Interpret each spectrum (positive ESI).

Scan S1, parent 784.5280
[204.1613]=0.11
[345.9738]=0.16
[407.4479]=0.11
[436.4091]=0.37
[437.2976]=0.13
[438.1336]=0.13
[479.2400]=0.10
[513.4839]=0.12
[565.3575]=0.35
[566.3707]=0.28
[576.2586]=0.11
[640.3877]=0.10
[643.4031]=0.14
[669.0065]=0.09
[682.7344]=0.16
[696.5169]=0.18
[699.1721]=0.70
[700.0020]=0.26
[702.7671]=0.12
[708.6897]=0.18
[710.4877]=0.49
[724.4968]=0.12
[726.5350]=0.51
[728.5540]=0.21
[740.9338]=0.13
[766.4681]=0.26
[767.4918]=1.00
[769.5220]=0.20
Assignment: Best ion formula, uncertain: C48H70N3O6+. Another ion of the same compound would help confirm this. Retention time: 14.4 min.

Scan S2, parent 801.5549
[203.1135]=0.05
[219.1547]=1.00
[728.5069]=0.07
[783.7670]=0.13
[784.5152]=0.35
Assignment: Best ion formula, uncertain: C48H73N4O6+. This scan alone may not settle the call. Some main peaks are unassigned, so the spectrum may be mixed. Retention time: 14.1 min.

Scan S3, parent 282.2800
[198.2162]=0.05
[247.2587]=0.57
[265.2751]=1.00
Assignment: Best ion formula, uncertain: C18H36NO+. This scan alone may not settle the call. Retention time: 13.8 min.

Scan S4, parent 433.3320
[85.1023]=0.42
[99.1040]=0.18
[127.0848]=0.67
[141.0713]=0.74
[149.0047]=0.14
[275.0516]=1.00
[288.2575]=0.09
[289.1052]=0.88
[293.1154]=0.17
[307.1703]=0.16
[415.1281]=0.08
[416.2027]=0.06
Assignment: Best ion formula, uncertain: C27H45O4+. This scan alone may not settle the call. Some main peaks are unassigned, so the spectrum may be mixed. Retention time: 14.6 min.

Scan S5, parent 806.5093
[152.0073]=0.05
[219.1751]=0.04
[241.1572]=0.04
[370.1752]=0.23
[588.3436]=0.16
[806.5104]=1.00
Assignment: Tentatively CC(C)Cc1cc(Cn2c(=O)n(Cc3cc(CC(C)C)c(O)c(C(C)(C)C)c3)c(=O)n(Cc3cc(CC(C)C)c(O)c(C(C)(C)C)c3)c2=O)cc(C(C)(C)C)c1O or a related isomer (C48H69N3O6, [M+Na]+). Likely class: Benzene and substituted derivatives. Retention time: 14.1 min.
Fragment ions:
- 152.0073 = C3H3N3NaO3+
- 219.1751 = C15H23O+
- 241.1572 = C15H22NaO+
- 370.1752 = C18H25N3NaO4+
- 806.5104 = C48H69N3NaO6+ precursor
Structure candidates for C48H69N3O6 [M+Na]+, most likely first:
- Irganox 3114, CC(C)(C)c1cc(Cn2c(=O)n(Cc3cc(C(C)(C)C)c(O)c(C(C)(C)C)c3)c(=O)n(Cc3cc(C(C)(C)C)c(O)c(C(C)(C)C)c3)c2=O)cc(C(C)(C)C)c1O, p=0.30
- CC(C)Cc1cc(Cn2c(=O)n(Cc3cc(CC(C)C)c(O)c(C(C)(C)C)c3)c(=O)n(Cc3cc(CC(C)C)c(O)c(C(C)(C)C)c3)c2=O)cc(C(C)(C)C)c1O, p=0.03
- something else, p=0.67

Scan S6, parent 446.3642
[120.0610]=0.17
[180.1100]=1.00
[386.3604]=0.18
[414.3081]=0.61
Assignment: Best ion formula, uncertain: C28H48NO3+. Some main peaks are unassigned, so the spectrum may be mixed. Retention time: 13.4 min.

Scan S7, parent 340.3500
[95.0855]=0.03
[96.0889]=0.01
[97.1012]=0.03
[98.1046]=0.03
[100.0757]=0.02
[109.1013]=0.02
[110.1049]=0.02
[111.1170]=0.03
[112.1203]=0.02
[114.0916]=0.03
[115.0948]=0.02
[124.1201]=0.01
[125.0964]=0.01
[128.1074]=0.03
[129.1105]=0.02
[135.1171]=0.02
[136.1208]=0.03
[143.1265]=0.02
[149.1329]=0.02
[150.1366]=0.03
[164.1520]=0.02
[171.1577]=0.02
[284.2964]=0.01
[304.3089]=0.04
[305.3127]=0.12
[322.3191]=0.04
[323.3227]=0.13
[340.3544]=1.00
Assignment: Losses from the precursor: NH3 to 323.3227, H2O + NH3 to 305.3127. By mass alone: 135.1171 C10H15+, 128.1074 C7H14NO+, 125.0964 C8H13O+, 114.0916 C6H12NO+, 111.1170 C8H15+, 109.1013 C8H13+, 100.0757 C5H10NO+, 97.1012 C7H13+, 95.0855 C7H11+. No confident formula. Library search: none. Retention time: 13.7 min.

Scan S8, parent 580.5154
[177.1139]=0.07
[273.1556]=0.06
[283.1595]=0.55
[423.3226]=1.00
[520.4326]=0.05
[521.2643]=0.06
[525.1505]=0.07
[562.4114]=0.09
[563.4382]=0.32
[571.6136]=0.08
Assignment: Best ion formula, uncertain: C32H70NO7+. This scan alone may not settle the call. Retention time: 13.3 min.

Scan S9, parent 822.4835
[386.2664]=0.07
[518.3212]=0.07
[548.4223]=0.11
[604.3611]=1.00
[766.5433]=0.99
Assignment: Best ion formula, uncertain: C48H69KN3O6+. Another ion of the same compound would help confirm this. Retention time: 14.2 min.

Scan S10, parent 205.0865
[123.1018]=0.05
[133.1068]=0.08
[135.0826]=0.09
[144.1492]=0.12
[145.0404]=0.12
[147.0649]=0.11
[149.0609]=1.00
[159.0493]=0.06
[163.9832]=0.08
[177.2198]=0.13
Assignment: Best ion formula, uncertain: C12H13O3+. Retention time: 14.0 min.
Fragment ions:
- 149.0609 = C9H9O2+

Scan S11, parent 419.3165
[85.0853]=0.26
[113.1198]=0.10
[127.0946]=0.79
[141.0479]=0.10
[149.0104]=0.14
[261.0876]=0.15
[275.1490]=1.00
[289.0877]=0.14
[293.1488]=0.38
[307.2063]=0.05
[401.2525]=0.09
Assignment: Composition C26H43O4+; not identified further. This scan alone may not settle the call. Some main peaks are unassigned, so the spectrum may be mixed. Retention time: 13.4 min.

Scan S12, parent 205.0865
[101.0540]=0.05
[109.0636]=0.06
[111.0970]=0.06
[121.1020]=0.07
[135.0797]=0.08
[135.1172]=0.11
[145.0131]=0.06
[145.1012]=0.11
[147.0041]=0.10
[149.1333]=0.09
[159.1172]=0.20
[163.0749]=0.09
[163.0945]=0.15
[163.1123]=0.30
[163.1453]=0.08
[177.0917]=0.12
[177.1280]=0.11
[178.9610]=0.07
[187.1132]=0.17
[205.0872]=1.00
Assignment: Best ion formula, uncertain: C12H13O3+. This scan alone may not settle the call. Retention time: 13.3 min.

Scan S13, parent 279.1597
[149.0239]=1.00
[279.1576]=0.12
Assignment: C16H23O4+; most likely C16H22O4 as [M+H]+. No structure assigned. Likely class: Benzene and substituted derivatives. Retention time: 14.3 min.
Fragment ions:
- 149.0239 = C8H5O3+
- 279.1576 = C16H23O4+ precursor
Structure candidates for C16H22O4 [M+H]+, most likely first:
- Diisobutyl phthalate, CC(C)COC(=O)c1ccccc1C(=O)OCC(C)C, p=0.30
- Dibutyl phthalate, CCCCOC(=O)c1ccccc1C(=O)OCCCC, p=0.07
- Octyl hydrogen phthalate, CCCCCCCCOC(=O)c1ccccc1C(=O)O, p=0.05
- something else, p=0.58

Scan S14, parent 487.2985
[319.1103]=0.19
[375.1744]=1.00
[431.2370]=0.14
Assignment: Composition C29H44O4P+; not identified further. Retention time: 13.4 min.

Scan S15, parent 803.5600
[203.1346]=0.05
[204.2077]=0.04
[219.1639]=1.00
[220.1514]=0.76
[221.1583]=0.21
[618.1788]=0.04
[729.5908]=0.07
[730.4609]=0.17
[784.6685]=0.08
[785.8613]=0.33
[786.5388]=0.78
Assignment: Best ion formula, uncertain: C48H73N4O6+. What was isolated is the M+2 isotope of that ion. Retention time: 14.3 min.

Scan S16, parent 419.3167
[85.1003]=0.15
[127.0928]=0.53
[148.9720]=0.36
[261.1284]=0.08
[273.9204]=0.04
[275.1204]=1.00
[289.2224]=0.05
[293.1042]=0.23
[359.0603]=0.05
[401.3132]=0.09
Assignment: Best ion formula, uncertain: C26H43O4+. This scan alone may not settle the call. Some main peaks are unassigned, so the spectrum may be mixed. Retention time: 14.0 min.

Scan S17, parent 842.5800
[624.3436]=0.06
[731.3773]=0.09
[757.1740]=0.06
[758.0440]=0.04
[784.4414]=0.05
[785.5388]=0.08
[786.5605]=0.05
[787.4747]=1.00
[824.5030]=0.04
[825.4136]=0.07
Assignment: Best ion formula, uncertain: C50H76N5O6+. Another ion of the same compound would help confirm this. Some main peaks are unassigned, so the spectrum may be mixed. Retention time: 14.1 min.

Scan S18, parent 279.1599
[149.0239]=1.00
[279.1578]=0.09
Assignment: Tentatively Dibutyl phthalate, CCCCOC(=O)c1ccccc1C(=O)OCCCC or a related isomer (C16H22O4, [M+H]+). Likely class: Benzene and substituted derivatives. Retention time: 13.2 min.
Fragment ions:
- 149.0239 = C8H5O3+
- 279.1578 = C16H23O4+ precursor
Structure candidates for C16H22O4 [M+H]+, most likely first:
- Dibutyl phthalate, CCCCOC(=O)c1ccccc1C(=O)OCCCC, p=0.52
- Diisobutyl phthalate, CC(C)COC(=O)c1ccccc1C(=O)OCC(C)C, p=0.08
- Octyl hydrogen phthalate, CCCCCCCCOC(=O)c1ccccc1C(=O)O, p=0.05
- something else, p=0.35

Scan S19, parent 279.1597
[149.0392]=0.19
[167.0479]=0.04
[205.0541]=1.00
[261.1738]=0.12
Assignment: Composition C16H23O4+; not identified further. This scan alone may not settle the call. Some main peaks are unassigned, so the spectrum may be mixed. Retention time: 13.6 min.

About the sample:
Acquired on: LTQ Velos ETD
Method: lipidomics LC-MS/MS positive mode
Run type: pooled QC
Study: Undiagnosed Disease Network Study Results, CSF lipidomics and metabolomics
